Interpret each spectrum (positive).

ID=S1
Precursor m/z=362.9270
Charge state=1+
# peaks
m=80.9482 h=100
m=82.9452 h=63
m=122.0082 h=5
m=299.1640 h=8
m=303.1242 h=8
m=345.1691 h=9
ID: Reads as inorganic or metal-containing ion. Estimated probability 0.65. Observed at 0.6 min.

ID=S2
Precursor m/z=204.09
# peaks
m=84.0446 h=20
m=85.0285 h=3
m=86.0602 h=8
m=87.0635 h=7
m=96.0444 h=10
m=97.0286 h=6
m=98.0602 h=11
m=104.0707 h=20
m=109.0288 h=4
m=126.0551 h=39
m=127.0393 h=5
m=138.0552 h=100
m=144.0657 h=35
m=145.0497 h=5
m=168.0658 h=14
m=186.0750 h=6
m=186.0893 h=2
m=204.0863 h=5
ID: Low-mass fragments fit 138.0552 C7H8NO2+, 98.0602 C5H8NO+, 96.0444 C5H6NO+, 86.0602 C4H8NO+, 84.0446 C4H6NO+. Commonly read as 84.0446 (glutamate or glutamine fragment), though other structures fit. No confident formula. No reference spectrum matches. Observed at 0.8 min.

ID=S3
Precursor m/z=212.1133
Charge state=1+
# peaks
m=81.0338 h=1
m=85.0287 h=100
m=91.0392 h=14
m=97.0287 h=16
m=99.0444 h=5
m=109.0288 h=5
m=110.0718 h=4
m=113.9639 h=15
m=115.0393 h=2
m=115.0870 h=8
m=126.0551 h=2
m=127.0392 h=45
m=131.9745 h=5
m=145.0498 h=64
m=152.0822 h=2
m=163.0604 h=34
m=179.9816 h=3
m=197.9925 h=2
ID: Low-mass fragments fit 115.0870 C5H11N2O+, 91.0392 C3H7O3+. No confident formula. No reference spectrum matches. Observed at 0.8 min.

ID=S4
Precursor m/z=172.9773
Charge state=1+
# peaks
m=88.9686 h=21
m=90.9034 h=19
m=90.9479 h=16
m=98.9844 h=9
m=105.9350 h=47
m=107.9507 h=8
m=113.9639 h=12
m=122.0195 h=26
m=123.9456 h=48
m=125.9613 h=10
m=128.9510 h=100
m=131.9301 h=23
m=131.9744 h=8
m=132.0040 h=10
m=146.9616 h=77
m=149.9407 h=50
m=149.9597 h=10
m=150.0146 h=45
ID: Reads as inorganic or metal-containing ion. Estimated probability 0.80. Observed at 0.8 min.

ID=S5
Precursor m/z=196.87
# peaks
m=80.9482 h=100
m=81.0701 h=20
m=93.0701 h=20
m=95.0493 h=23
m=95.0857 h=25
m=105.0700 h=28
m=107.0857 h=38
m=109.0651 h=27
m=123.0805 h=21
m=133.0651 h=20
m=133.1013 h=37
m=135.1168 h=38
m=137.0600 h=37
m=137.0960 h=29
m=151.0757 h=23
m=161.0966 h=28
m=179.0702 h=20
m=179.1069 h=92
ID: No confident formula. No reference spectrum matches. Observed at 0.6 min.

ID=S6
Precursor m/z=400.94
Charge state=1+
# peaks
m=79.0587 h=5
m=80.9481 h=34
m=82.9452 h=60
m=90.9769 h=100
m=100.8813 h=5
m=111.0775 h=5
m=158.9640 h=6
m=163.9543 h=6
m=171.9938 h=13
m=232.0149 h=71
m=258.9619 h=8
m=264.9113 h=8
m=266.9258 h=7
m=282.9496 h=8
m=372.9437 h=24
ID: Reads as inorganic or metal-containing ion. Estimated probability 0.80. Observed at 0.6 min.

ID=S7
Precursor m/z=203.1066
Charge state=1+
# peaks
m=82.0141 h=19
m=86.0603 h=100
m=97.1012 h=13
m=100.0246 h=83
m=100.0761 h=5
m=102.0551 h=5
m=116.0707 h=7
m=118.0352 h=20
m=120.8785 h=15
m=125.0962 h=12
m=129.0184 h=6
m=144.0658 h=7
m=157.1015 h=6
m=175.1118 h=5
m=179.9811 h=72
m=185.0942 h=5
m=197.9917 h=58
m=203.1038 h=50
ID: Low-mass fragments fit 157.1015 C12H13+, 125.0962 C8H13O+, 97.1012 C7H13+. No confident formula. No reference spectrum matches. Observed at 0.7 min.

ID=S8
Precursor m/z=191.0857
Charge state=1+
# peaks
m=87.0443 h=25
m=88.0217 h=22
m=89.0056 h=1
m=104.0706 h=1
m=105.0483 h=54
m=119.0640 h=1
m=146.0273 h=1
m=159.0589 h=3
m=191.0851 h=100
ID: Low-mass fragments fit 87.0443 C4H7O2+. No confident formula. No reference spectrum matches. Observed at 0.7 min.

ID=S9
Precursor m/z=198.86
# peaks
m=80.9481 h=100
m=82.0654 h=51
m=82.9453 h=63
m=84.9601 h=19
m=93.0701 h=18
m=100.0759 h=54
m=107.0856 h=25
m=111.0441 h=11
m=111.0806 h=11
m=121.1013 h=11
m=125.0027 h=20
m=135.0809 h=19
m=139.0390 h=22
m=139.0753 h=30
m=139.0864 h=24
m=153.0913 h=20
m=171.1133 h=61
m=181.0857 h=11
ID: Reads as inorganic or metal-containing ion. This scan alone may not settle the call. Estimated probability 0.78. Observed at 0.6 min.

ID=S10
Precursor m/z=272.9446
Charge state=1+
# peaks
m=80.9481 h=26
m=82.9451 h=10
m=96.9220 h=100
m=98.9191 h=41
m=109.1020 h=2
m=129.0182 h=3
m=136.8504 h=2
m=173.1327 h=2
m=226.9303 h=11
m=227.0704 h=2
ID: Reads as inorganic or metal-containing ion. Estimated probability 0.80. Observed at 0.6 min.

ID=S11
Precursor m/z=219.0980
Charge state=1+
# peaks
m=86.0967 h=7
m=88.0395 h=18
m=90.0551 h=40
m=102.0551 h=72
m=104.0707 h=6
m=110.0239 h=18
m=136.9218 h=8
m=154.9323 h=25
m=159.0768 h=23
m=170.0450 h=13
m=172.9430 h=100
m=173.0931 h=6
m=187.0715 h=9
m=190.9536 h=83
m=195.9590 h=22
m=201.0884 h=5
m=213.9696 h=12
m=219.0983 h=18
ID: Low-mass fragments fit 159.0768 C6H11N2O3+, 104.0707 C4H10NO2+, 102.0551 C4H8NO2+, 90.0551 C3H8NO2+, 88.0395 C3H6NO2+, 86.0967 C5H12N+. No confident formula. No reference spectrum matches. Observed at 0.9 min.

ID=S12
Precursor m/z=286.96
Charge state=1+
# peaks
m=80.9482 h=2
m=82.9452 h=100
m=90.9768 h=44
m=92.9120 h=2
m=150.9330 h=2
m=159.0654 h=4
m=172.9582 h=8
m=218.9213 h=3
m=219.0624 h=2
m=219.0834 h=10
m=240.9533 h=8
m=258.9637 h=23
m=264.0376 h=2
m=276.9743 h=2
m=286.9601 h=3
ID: Reads as inorganic or metal-containing ion. Estimated probability 0.80. Observed at 0.6 min.

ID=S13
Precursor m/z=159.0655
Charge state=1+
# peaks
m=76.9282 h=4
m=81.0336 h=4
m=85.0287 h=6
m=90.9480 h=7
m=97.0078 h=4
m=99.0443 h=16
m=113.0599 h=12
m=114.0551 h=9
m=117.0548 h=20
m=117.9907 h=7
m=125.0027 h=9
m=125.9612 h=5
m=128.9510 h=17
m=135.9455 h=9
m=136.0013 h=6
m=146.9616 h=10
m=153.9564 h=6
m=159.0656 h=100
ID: Low-mass fragments fit 117.0548 C5H9O3+, 114.0551 C5H8NO2+, 113.0599 C6H9O2+, 99.0443 C5H7O2+, 85.0287 C4H5O2+, 81.0336 C5H5O+. No confident formula. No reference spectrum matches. Observed at 0.8 min.

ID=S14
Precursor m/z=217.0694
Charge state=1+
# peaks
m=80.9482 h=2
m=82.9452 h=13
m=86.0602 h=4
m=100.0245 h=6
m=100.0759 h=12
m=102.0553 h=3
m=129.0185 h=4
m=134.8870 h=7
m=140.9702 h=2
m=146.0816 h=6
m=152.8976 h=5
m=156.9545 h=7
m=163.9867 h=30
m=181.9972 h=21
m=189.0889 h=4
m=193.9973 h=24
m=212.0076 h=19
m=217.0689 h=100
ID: Low-mass fragments fit 129.0185 C5H5O4+, 86.0602 C4H8NO+. No confident formula. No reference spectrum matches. Observed at 0.7 min.

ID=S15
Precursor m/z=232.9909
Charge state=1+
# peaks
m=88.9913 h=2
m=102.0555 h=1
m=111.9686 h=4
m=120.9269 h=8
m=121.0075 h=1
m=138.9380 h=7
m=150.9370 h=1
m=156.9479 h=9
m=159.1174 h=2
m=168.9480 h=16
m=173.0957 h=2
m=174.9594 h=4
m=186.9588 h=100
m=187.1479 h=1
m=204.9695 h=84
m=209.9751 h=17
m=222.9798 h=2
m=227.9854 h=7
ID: Reads as inorganic or metal-containing ion. Estimated probability 0.80. Observed at 0.7 min.

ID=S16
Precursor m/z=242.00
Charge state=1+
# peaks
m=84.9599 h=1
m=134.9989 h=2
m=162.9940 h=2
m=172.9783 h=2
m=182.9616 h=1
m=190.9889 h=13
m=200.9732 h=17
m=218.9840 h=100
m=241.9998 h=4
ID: Reads as inorganic or metal-containing ion. Estimated probability 0.80. Observed at 0.6 min.

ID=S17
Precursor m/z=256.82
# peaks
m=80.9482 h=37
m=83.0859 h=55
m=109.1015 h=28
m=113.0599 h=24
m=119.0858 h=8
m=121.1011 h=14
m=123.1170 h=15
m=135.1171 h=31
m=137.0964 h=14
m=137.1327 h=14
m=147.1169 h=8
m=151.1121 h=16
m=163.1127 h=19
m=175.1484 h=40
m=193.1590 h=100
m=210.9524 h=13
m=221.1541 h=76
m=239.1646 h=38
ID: Reads as inorganic or metal-containing ion. This scan alone may not settle the call. Estimated probability 0.61. Observed at 0.6 min.

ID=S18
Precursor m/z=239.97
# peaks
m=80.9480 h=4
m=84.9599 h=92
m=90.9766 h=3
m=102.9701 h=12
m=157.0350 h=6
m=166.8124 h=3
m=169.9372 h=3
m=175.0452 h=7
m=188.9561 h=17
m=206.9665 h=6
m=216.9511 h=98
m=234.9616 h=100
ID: Reads as inorganic or metal-containing ion. Estimated probability 0.80. Observed at 0.6 min.

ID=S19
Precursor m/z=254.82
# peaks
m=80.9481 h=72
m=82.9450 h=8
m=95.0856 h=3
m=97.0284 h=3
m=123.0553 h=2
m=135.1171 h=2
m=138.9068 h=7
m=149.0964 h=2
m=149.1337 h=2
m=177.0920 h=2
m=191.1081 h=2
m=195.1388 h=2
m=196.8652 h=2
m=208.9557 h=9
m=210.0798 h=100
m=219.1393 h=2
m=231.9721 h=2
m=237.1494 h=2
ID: Reads as inorganic or metal-containing ion. This scan alone may not settle the call. Estimated probability 0.75. Observed at 0.6 min.

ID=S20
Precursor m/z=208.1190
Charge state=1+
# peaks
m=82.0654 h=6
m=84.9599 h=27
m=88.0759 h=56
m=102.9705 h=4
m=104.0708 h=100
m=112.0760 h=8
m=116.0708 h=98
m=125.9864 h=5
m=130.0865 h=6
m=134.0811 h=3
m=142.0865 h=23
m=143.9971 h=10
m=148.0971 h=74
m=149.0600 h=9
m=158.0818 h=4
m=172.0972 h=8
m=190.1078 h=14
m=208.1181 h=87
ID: Low-mass fragments fit 148.0971 C6H14NO3+, 142.0865 C7H12NO2+, 130.0865 C6H12NO2+, 116.0708 C5H10NO2+, 104.0708 C4H10NO2+, 88.0759 C4H10NO+. No confident formula. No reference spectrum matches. Observed at 0.7 min.

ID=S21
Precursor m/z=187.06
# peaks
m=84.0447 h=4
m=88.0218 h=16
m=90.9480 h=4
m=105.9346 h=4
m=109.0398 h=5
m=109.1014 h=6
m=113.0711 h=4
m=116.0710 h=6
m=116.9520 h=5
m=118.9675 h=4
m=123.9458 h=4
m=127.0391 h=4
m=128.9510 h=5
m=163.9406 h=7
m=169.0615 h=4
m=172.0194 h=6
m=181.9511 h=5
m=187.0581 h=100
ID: Low-mass fragments fit 127.0391 C6H7O3+, 113.0711 C5H9N2O+, 109.0398 C5H5N2O+, 84.0447 C4H6NO+. Commonly read as 84.0447 (glutamate or glutamine fragment), though other structures fit. No confident formula. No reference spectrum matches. Observed at 0.8 min.

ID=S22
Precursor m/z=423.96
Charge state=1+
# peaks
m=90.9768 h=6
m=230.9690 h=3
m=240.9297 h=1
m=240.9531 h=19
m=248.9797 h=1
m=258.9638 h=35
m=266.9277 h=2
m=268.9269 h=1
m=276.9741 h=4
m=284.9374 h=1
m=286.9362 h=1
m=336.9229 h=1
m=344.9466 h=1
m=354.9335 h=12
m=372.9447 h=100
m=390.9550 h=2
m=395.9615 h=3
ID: Reads as inorganic or metal-containing ion. Estimated probability 0.80. Observed at 0.6 min.

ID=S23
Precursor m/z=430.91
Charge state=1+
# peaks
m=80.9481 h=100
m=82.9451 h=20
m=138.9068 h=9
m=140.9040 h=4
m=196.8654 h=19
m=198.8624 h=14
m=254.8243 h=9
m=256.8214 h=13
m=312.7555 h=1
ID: Reads as inorganic or metal-containing ion. Estimated probability 0.80. Observed at 0.6 min.

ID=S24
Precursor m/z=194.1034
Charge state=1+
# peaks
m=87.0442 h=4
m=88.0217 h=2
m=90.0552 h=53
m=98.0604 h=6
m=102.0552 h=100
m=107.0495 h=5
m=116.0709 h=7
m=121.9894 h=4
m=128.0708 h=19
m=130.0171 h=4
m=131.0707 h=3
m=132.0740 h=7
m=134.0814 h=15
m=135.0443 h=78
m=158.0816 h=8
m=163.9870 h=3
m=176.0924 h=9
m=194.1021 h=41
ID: Low-mass fragments fit 134.0814 C5H12NO3+, 128.0708 C6H10NO2+, 116.0709 C5H10NO2+, 102.0552 C4H8NO2+, 90.0552 C3H8NO2+. No confident formula. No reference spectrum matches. Observed at 0.6 min.

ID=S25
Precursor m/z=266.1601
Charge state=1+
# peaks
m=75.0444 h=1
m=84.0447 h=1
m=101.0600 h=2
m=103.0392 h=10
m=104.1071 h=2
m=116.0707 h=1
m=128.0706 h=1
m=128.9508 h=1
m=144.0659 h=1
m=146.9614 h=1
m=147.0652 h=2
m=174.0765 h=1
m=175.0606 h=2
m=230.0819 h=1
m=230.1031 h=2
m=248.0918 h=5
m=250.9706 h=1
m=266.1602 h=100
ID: Low-mass fragments fit 116.0707 C5H10NO2+, 104.1071 C5H14NO+, 103.0392 C4H7O3+, 101.0600 C5H9O2+, 75.0444 C3H7O2+. Commonly read as 104.1071 (choline), though other structures fit. No confident formula. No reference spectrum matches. Observed at 0.9 min.

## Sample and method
Source given for the study: environmental samples
Instrument: Q Exactive
Sample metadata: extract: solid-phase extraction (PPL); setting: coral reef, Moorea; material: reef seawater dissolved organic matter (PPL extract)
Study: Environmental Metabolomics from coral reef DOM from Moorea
